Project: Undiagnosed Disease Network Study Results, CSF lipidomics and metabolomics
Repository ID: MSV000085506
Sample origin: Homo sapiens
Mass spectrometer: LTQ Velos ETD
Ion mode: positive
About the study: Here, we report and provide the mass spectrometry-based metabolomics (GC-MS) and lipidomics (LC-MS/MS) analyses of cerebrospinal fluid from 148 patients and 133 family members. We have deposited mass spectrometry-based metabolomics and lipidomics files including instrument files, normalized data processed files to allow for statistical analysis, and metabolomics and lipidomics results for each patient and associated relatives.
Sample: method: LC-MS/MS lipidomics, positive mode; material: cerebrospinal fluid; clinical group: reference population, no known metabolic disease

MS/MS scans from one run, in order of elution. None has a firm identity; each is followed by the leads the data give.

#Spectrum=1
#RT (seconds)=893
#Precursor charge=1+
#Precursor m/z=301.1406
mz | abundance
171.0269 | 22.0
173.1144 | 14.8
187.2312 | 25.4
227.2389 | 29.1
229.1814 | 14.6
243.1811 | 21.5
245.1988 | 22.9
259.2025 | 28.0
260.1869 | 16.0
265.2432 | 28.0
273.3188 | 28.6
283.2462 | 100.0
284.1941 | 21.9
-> The ion is C16H22NaO4+. Another ion of the same compound would help confirm this.

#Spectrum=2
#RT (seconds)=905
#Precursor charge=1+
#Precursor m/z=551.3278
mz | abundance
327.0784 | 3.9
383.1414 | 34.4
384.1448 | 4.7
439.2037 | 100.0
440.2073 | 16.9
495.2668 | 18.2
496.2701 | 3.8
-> Tentatively bis(2,4-ditert-butylphenyl) phenyl phosphate, CC(C)(C)c1ccc(OP(=O)(Oc2ccccc2)Oc2ccc(C(C)(C)C)cc2C(C)(C)C)c(C(C)(C)C)c1 (C34H47O4P, [M+H]+). Class: Organic phosphoric acids and derivatives. Confidence 0.54.
Chance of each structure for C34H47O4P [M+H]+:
  bis(2,4-ditert-butylphenyl) phenyl phosphate, CC(C)(C)c1ccc(OP(=O)(Oc2ccccc2)Oc2ccc(C(C)(C)C)cc2C(C)(C)C)c(C(C)(C)C)c1, p=0.54
  not listed, p=0.46
Assigned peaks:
  m/z 383.1414 C22H24O4P+ loss of C12H24
  m/z 439.2037 C26H32O4P+ loss of C8H16
  m/z 495.2668 C30H40O4P+ loss of C4H8

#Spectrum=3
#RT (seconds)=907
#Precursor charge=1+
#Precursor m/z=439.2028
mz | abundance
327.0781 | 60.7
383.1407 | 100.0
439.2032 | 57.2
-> Ion C26H32O4P+, likely [M+H]+ of C26H31O4P; structure open. Confidence 0.78.
Chance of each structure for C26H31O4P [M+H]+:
  bis(4-tert-butylphenyl) phenyl phosphate, CC(C)(C)c1ccc(OP(=O)(Oc2ccccc2)Oc2ccc(C(C)(C)C)cc2)cc1, p=0.30
  bis(2-tert-butylphenyl) phenyl phosphate, CC(C)(C)c1ccccc1OP(=O)(Oc1ccccc1)Oc1ccccc1C(C)(C)C, p=0.12
  (2,4-ditert-butylphenyl) diphenyl phosphate, CC(C)(C)c1ccc(OP(=O)(Oc2ccccc2)Oc2ccccc2)c(C(C)(C)C)c1, p=0.03
  not listed, p=0.55
Assigned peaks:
  m/z 327.0781 C18H16O4P+ loss of C8H16
  m/z 383.1407 C22H24O4P+ loss of C4H8
  m/z 439.2032 C26H32O4P+ precursor

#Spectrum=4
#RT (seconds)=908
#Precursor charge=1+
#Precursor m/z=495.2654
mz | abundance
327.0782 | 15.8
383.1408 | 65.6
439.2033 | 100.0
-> Tentatively tris(4-tert-butylphenyl) phosphate, CC(C)(C)c1ccc(OP(=O)(Oc2ccc(C(C)(C)C)cc2)Oc2ccc(C(C)(C)C)cc2)cc1 (C30H39O4P, [M+H]+). Class: Organic phosphoric acids and derivatives. Confidence 0.53.
Chance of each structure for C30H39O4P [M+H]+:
  tris(4-tert-butylphenyl) phosphate, CC(C)(C)c1ccc(OP(=O)(Oc2ccc(C(C)(C)C)cc2)Oc2ccc(C(C)(C)C)cc2)cc1, p=0.53
  Tris(tert-butylphenyl) phosphate, CC(C)(C)c1ccccc1OP(=O)(Oc1ccccc1C(C)(C)C)Oc1ccccc1C(C)(C)C, p=0.09
  tris[4-(2-methylpropyl)phenyl] phosphate, CC(C)Cc1ccc(OP(=O)(Oc2ccc(CC(C)C)cc2)Oc2ccc(CC(C)C)cc2)cc1, p=0.06
  not listed, p=0.32
Assigned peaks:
  m/z 327.0782 C18H16O4P+ loss of C12H24
  m/z 383.1408 C22H24O4P+ loss of C8H16
  m/z 439.2033 C26H32O4P+ loss of C4H8

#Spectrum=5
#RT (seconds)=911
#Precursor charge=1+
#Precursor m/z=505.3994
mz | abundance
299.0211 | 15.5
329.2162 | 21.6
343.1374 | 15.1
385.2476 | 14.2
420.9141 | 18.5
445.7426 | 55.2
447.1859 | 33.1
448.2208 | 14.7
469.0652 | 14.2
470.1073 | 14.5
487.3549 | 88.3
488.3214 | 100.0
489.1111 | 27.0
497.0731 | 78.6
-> Tentative composition C30H53N2O4+. This scan alone may not settle the call. Some main peaks are unassigned, so the spectrum may be mixed.

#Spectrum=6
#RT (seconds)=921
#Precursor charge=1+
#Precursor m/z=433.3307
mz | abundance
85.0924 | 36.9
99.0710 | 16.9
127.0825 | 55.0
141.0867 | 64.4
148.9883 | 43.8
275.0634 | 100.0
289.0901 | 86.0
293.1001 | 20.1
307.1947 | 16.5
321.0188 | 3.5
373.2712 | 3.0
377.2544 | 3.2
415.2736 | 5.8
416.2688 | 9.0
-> Tentative composition C27H45O4+. This scan alone may not settle the call. Some main peaks are unassigned, so the spectrum may be mixed.

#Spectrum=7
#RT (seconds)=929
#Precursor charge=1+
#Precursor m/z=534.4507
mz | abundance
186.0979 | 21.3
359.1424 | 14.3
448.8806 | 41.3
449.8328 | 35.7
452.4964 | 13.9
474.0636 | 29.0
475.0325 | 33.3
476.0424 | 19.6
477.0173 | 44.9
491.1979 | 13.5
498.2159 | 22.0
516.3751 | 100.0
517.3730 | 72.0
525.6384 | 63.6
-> Tentative composition C33H60NO4+. This scan alone may not settle the call. Some main peaks are unassigned, so the spectrum may be mixed.

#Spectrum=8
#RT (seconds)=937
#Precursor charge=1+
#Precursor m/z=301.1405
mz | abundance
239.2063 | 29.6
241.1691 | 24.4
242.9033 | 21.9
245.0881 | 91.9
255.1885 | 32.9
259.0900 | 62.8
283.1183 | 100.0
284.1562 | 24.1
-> The ion is C16H22NaO4+. Another ion of the same compound would help confirm this.

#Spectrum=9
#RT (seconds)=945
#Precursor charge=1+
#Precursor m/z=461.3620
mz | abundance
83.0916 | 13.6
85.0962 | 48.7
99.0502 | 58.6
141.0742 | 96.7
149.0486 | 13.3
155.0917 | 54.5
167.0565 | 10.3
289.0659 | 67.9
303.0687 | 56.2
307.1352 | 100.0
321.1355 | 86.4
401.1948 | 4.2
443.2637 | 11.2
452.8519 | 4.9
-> Tentative composition C29H49O4+. This scan alone may not settle the call. Some main peaks are unassigned, so the spectrum may be mixed.

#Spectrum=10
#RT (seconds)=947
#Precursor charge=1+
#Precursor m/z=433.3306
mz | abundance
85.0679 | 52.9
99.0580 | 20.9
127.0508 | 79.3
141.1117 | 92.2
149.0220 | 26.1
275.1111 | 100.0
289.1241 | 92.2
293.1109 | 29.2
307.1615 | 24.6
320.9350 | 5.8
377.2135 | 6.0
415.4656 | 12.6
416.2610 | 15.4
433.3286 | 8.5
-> Tentative composition C27H45O4+. This scan alone may not settle the call. Some main peaks are unassigned, so the spectrum may be mixed.

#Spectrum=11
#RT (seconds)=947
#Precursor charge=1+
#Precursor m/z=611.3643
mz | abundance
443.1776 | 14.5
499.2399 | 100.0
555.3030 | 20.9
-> Tentative composition C40H52O3P+. Class: Benzene and substituted derivatives. Confidence 0.66.
Chance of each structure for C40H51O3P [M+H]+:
  CC(C)(C)c1ccc(OP(Oc2ccc(-c3ccccc3)cc2)Oc2ccc(C(C)(C)C)cc2C(C)(C)C)c(C(C)(C)C)c1 (in silico), p=0.10
  not listed, p=0.90
Assigned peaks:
  m/z 443.1776 C28H28O3P+ loss of C12H24
  m/z 499.2399 C32H36O3P+ loss of C8H16
  m/z 555.3030 C36H44O3P+ loss of C4H8

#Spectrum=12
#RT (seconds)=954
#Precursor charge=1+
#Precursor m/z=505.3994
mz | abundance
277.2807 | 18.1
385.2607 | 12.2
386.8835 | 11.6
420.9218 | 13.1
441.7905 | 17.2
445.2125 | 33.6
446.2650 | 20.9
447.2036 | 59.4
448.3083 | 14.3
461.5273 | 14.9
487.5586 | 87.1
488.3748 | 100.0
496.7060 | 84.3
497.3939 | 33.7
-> Tentative composition C30H53N2O4+. Some main peaks are unassigned, so the spectrum may be mixed.

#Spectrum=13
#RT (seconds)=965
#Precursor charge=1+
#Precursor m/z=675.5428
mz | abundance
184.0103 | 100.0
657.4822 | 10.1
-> Tentative composition C37H76N2O6P+. This scan alone may not settle the call.

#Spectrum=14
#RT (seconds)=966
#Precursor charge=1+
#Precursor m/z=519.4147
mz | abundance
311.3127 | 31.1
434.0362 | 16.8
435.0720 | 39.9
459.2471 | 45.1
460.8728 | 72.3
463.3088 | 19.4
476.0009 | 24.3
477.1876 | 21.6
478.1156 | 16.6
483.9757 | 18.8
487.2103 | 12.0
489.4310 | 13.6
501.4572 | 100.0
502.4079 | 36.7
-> Tentative composition C31H55N2O4+. This scan alone may not settle the call. Some main peaks are unassigned, so the spectrum may be mixed.

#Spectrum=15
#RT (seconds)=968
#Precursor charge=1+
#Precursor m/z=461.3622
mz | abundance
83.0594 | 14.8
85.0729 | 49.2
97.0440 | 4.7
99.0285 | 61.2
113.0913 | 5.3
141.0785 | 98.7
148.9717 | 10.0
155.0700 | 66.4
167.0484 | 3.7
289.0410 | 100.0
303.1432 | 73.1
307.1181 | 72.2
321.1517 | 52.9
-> The ion is C29H49O4+. This scan alone may not settle the call. Some main peaks are unassigned, so the spectrum may be mixed.

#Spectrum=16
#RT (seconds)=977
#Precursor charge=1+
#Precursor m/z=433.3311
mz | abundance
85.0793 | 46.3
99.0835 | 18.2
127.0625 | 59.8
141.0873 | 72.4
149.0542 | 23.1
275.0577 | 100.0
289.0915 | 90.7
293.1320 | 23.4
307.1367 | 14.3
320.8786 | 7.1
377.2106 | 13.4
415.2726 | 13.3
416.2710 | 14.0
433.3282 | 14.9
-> Tentative composition C27H45O4+. This scan alone may not settle the call. Some main peaks are unassigned, so the spectrum may be mixed.

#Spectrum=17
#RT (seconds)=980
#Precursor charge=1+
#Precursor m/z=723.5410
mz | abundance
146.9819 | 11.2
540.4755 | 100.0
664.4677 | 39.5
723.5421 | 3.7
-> Tentatively the lipid SM 34:2;O2 (C39H77N2O6P, [M+Na]+). Confidence 0.55.
Assigned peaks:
  m/z 146.9819 C2H5NaO4P+
  m/z 540.4755 C34H63NNaO2+ loss of C5H14NO4P
  m/z 664.4677 C36H68NNaO6P+ loss of C3H9N
  m/z 723.5421 C39H77N2NaO6P+ precursor

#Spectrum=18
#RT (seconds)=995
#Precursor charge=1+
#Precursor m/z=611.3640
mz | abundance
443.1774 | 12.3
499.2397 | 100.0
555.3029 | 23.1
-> Tentative composition C40H52O3P+. Class: Benzene and substituted derivatives. Confidence 0.66.
Chance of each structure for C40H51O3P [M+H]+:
  CC(C)(C)c1ccc(OP(Oc2ccc(-c3ccccc3)cc2)Oc2ccc(C(C)(C)C)cc2C(C)(C)C)c(C(C)(C)C)c1 (in silico), p=0.10
  not listed, p=0.90
Assigned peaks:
  m/z 443.1774 C28H28O3P+ loss of C12H24
  m/z 499.2397 C32H36O3P+ loss of C8H16
  m/z 555.3029 C36H44O3P+ loss of C4H8

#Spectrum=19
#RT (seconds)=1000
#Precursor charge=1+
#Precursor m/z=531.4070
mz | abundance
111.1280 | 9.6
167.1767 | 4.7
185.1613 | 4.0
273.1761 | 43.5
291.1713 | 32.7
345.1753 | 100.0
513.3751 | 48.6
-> Tentative composition C30H59O5S+. This scan alone may not settle the call. Some main peaks are unassigned, so the spectrum may be mixed.

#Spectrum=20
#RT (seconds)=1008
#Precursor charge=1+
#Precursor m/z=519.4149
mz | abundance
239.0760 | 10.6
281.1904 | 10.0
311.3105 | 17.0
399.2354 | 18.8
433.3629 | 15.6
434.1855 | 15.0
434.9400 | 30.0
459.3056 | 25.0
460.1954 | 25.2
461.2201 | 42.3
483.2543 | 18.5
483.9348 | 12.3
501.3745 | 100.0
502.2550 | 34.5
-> Tentative composition C31H55N2O4+. This scan alone may not settle the call. Some main peaks are unassigned, so the spectrum may be mixed.

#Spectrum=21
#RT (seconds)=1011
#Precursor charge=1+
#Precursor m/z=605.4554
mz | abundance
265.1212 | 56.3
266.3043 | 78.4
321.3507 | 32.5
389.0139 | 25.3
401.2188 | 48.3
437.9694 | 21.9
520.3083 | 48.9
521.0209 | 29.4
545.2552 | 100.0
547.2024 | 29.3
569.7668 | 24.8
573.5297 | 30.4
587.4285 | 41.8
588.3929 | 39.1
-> Tentative composition C40H61O4+. This scan alone may not settle the call.

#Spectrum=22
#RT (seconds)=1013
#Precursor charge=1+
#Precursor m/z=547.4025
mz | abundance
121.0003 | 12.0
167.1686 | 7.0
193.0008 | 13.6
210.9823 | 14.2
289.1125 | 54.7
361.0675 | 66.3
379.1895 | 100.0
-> Tentative composition C30H59O6S+. This scan alone may not settle the call. Some main peaks are unassigned, so the spectrum may be mixed.

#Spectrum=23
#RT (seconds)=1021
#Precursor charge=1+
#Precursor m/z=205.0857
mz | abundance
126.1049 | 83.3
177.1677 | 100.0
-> Tentative composition C12H13O3+. This scan alone may not settle the call.

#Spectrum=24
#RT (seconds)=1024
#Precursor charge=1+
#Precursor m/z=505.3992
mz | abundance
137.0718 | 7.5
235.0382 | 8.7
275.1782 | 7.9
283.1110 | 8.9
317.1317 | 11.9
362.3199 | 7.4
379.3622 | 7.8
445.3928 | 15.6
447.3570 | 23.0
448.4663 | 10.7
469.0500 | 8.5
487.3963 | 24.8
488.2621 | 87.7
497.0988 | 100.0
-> Tentative composition C30H53N2O4+. This scan alone may not settle the call.

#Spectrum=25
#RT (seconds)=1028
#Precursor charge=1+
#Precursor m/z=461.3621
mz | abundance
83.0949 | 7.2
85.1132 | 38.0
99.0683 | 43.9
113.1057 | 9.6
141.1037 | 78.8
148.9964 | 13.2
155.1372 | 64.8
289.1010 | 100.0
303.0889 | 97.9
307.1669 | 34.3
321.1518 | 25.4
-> Tentative composition C29H49O4+. This scan alone may not settle the call. Some main peaks are unassigned, so the spectrum may be mixed.

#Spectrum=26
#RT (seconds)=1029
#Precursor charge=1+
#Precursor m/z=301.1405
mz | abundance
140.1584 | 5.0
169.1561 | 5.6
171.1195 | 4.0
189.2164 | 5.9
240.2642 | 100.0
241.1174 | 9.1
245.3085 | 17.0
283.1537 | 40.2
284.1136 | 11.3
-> The ion is C16H22NaO4+. Another ion of the same compound would help confirm this.

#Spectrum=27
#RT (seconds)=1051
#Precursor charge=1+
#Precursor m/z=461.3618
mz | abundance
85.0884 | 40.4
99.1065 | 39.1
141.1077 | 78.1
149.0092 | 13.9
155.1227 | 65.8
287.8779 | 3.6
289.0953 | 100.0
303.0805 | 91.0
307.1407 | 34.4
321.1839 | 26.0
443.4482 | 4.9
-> The ion is C29H49O4+. This scan alone may not settle the call. Some main peaks are unassigned, so the spectrum may be mixed.

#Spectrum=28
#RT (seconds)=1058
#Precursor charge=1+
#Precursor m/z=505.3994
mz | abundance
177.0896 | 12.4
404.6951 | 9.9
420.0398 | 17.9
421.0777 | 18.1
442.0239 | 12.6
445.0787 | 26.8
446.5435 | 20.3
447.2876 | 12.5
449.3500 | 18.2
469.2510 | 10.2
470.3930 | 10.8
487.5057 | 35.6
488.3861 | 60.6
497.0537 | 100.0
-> Tentative composition C30H53N2O4+. This scan alone may not settle the call. Some main peaks are unassigned, so the spectrum may be mixed.

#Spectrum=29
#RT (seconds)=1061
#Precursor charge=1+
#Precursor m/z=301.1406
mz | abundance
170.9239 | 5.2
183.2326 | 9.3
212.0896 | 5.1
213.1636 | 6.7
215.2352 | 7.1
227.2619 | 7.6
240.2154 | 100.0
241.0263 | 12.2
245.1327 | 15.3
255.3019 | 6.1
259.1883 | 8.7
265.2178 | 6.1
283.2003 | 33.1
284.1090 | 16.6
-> Tentative composition C16H22NaO4+. This scan alone may not settle the call.
